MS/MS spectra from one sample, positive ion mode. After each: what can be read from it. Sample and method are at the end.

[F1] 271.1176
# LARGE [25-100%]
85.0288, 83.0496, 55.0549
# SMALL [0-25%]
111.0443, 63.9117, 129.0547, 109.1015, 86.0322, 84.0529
Low-mass fragments fit 129.0547 C6H9O3+, 111.0443 C6H7O2+, 85.0288 C4H5O2+, 83.0496 C5H7O+. RT 6.0 min.

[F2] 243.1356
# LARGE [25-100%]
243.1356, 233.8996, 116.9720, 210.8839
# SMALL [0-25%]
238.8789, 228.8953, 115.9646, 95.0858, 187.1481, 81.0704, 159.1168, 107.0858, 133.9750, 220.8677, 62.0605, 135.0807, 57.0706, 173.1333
Low-mass fragments fit 159.1168 C12H15+, 135.0807 C9H11O+, 107.0858 C8H11+, 95.0858 C7H11+, 81.0704 C6H9+, 62.0605 C2H8NO+. RT 6.1 min.

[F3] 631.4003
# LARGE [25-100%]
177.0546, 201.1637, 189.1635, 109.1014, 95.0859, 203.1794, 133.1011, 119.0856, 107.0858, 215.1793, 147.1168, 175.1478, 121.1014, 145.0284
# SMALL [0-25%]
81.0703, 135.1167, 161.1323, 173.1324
Low-mass fragments fit 173.1324 C13H17+, 161.1323 C12H17+, 147.1168 C11H15+, 135.1167 C10H15+, 133.1011 C10H13+, 121.1014 C9H13+, 119.0856 C9H11+, 109.1014 C8H13+, 107.0858 C8H11+, 95.0859 C7H11+, 81.0703 C6H9+. RT 6.1 min.

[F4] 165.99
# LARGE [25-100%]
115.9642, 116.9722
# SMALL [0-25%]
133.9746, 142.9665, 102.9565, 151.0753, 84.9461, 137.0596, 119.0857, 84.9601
Likely inorganic or metal-containing ion. Estimated probability 0.80. RT 6.1 min.

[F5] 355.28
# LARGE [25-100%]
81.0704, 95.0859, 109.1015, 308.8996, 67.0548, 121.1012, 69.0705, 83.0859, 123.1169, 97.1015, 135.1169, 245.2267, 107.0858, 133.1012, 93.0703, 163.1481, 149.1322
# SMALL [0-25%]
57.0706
Low-mass fragments fit 149.1322 C11H17+, 135.1169 C10H15+, 133.1012 C10H13+, 123.1169 C9H15+, 121.1012 C9H13+, 109.1015 C8H13+, 107.0858 C8H11+, 97.1015 C7H13+, 95.0859 C7H11+, 93.0703 C7H9+, 83.0859 C6H11+, 81.0704 C6H9+, 67.0548 C5H7+. RT 6.2 min.

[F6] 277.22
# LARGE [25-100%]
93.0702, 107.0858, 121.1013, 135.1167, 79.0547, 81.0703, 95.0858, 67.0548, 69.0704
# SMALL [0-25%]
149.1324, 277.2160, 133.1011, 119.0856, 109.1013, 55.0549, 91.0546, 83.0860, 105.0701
Low-mass fragments fit 69.0704 C5H9+, 67.0548 C5H7+. RT 6.2 min.

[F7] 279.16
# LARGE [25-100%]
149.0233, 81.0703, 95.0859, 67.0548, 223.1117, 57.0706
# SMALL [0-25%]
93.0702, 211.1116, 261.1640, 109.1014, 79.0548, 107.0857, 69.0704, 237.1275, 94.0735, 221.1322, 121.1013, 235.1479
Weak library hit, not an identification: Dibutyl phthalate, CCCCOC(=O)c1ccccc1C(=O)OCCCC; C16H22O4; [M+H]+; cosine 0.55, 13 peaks. Low-mass fragments fit 121.1013 C9H13+, 109.1014 C8H13+, 107.0857 C8H11+, 95.0859 C7H11+, 93.0702 C7H9+, 81.0703 C6H9+, 79.0548 C6H7+, 69.0704 C5H9+. RT 6.0 min.

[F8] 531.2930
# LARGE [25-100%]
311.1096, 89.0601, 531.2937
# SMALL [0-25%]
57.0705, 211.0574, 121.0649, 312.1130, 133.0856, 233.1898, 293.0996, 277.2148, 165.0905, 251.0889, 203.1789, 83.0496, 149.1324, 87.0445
Low-mass fragments fit 133.0856 C6H13O3+, 121.0649 C8H9O+, 89.0601 C4H9O2+. Commonly read as 89.0601 (polyethylene glycol unit), though other structures fit. RT 6.0 min.

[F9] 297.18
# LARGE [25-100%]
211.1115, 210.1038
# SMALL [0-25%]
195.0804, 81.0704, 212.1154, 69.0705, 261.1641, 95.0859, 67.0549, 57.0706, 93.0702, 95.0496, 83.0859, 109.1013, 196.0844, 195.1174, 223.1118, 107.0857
Low-mass fragments fit 109.1013 C8H13+, 107.0857 C8H11+, 95.0859 C7H11+, 95.0496 C6H7O+, 93.0702 C7H9+, 83.0859 C6H11+, 81.0704 C6H9+. RT 6.1 min.

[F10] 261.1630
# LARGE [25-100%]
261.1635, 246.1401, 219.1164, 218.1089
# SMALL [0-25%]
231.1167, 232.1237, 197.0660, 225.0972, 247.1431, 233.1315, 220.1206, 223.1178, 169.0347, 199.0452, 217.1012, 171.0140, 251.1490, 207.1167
Not annotated. RT 6.1 min.

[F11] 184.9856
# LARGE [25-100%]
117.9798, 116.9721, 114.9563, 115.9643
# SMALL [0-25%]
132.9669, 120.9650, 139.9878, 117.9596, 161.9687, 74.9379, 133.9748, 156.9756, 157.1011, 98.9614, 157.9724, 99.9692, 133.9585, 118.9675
Likely inorganic or metal-containing ion. Estimated probability 0.80. RT 5.9 min.

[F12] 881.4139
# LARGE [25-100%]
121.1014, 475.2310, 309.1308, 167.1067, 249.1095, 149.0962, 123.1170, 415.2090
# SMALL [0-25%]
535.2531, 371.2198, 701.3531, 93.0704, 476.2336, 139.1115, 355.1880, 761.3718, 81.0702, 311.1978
Low-mass fragments fit 149.0962 C10H13O+, 139.1115 C9H15O+, 123.1170 C9H15+, 121.1014 C9H13+, 93.0704 C7H9+, 81.0702 C6H9+. RT 6.1 min.

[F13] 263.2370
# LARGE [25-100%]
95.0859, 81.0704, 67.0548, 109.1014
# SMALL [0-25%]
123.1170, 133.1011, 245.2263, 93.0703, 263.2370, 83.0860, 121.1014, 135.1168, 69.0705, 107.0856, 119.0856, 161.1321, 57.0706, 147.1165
Low-mass fragments fit 135.1168 C10H15+, 133.1011 C10H13+, 123.1170 C9H15+, 121.1014 C9H13+, 119.0856 C9H11+, 109.1014 C8H13+, 107.0856 C8H11+, 95.0859 C7H11+, 93.0703 C7H9+, 83.0860 C6H11+, 81.0704 C6H9+. RT 6.2 min.

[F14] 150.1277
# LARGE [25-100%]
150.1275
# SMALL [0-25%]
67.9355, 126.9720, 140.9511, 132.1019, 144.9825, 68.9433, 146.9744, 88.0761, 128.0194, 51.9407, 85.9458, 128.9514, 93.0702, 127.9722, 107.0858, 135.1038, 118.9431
Low-mass fragments fit 107.0858 C8H11+, 93.0702 C7H9+. RT 6.0 min.

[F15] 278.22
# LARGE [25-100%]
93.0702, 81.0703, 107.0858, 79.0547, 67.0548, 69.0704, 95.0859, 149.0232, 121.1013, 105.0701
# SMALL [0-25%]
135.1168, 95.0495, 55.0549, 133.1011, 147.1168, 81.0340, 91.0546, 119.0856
Best ion formula, uncertain: C18H29O2+. The selected precursor is its M+1 isotope peak. Estimated probability 0.70. RT 6.0 min.

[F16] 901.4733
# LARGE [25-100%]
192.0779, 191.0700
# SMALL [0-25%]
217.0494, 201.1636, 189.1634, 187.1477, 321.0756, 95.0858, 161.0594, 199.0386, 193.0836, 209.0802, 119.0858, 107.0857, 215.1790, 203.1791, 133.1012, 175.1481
Low-mass fragments fit 133.1012 C10H13+, 119.0858 C9H11+, 107.0857 C8H11+, 95.0858 C7H11+. RT 6.0 min.

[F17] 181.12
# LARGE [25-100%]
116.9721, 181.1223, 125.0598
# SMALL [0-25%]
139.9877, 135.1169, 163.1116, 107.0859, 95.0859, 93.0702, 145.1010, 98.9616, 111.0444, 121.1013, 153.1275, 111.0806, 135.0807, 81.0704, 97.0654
Low-mass fragments fit 135.0807 C9H11O+, 111.0806 C7H11O+, 107.0859 C8H11+. RT 6.1 min.

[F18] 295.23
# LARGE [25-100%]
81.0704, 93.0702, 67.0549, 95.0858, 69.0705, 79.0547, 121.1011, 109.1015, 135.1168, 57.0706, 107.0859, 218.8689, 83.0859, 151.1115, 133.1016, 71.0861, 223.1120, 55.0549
Low-mass fragments fit 95.0858 C7H11+, 93.0702 C7H9+, 83.0859 C6H11+, 81.0704 C6H9+, 79.0547 C6H7+, 71.0861 C5H11+, 69.0705 C5H9+. RT 6.2 min.

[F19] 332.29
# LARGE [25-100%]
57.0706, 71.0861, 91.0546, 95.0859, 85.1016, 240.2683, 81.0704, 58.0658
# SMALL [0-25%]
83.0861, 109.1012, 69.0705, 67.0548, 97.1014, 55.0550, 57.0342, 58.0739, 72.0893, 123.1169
Low-mass fragments fit 123.1169 C9H15+, 109.1012 C8H13+, 97.1014 C7H13+, 95.0859 C7H11+, 91.0546 C7H7+, 85.1016 C6H13+, 83.0861 C6H11+, 81.0704 C6H9+, 71.0861 C5H11+. Commonly read as 91.0546 (benzyl or tropylium), though other structures fit. RT 6.0 min.

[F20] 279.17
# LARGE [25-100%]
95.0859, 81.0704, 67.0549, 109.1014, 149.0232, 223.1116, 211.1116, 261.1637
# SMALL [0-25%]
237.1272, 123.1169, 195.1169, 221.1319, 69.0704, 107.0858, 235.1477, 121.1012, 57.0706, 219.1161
Low-mass fragments fit 149.0232 C8H5O3+, 123.1169 C9H15+, 121.1012 C9H13+, 109.1014 C8H13+, 107.0858 C8H11+, 95.0859 C7H11+, 81.0704 C6H9+, 69.0704 C5H9+. Commonly read as 149.0232 (phthalate), though other structures fit. RT 6.1 min.

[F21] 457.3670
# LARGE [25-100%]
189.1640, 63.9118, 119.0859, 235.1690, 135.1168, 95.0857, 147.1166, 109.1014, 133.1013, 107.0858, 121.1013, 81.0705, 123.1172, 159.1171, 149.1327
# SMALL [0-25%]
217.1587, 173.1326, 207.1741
Low-mass fragments fit 173.1326 C13H17+, 159.1171 C12H15+, 149.1327 C11H17+, 147.1166 C11H15+, 135.1168 C10H15+, 133.1013 C10H13+, 123.1172 C9H15+, 121.1013 C9H13+, 119.0859 C9H11+, 109.1014 C8H13+, 107.0858 C8H11+, 95.0857 C7H11+, 81.0705 C6H9+. RT 5.9 min.

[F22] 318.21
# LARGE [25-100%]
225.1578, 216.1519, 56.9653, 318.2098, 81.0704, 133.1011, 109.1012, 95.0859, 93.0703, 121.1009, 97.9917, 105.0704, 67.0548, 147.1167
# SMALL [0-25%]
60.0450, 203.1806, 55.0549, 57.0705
Low-mass fragments fit 109.1012 C8H13+, 105.0704 C8H9+, 95.0859 C7H11+, 93.0703 C7H9+, 81.0704 C6H9+, 67.0548 C5H7+, 60.0450 C2H6NO+. RT 5.9 min.

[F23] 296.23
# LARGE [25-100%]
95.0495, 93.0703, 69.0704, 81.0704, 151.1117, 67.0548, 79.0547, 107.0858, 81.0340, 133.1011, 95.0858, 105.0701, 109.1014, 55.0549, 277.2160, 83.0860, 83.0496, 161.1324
A weak lead: FA 18:3;O, C18H30O3, [M+H]+. The selected precursor is its M+1 isotope peak. Estimated probability 0.52. RT 6.0 min.

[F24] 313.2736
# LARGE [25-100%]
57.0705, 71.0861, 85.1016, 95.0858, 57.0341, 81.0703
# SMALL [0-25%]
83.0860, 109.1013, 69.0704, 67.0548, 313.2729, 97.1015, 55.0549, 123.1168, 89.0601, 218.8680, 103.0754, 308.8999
Low-mass fragments fit 123.1168 C9H15+, 109.1013 C8H13+, 103.0754 C5H11O2+, 97.1015 C7H13+, 95.0858 C7H11+, 89.0601 C4H9O2+, 85.1016 C6H13+, 83.0860 C6H11+, 81.0703 C6H9+, 71.0861 C5H11+, 69.0704 C5H9+. RT 5.9 min.

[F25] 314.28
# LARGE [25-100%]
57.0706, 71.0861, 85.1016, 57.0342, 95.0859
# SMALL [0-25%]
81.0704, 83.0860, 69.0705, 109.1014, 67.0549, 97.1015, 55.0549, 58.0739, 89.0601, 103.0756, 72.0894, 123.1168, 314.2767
Low-mass fragments fit 109.1014 C8H13+, 103.0756 C5H11O2+, 97.1015 C7H13+, 95.0859 C7H11+, 89.0601 C4H9O2+, 85.1016 C6H13+, 83.0860 C6H11+, 81.0704 C6H9+, 71.0861 C5H11+. RT 6.0 min.

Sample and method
Source: Euphorbiaceae
Instrument: Q-Exactive Plus
Preparation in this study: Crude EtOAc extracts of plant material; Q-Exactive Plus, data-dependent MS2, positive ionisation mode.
Method: Q-Exactive Plus, ddMS2, positive mode
Material: plant crude extract
Extract: ethyl acetate
Setting: New Caledonia
Data set: New Caledonian Euphorbiaceae part1
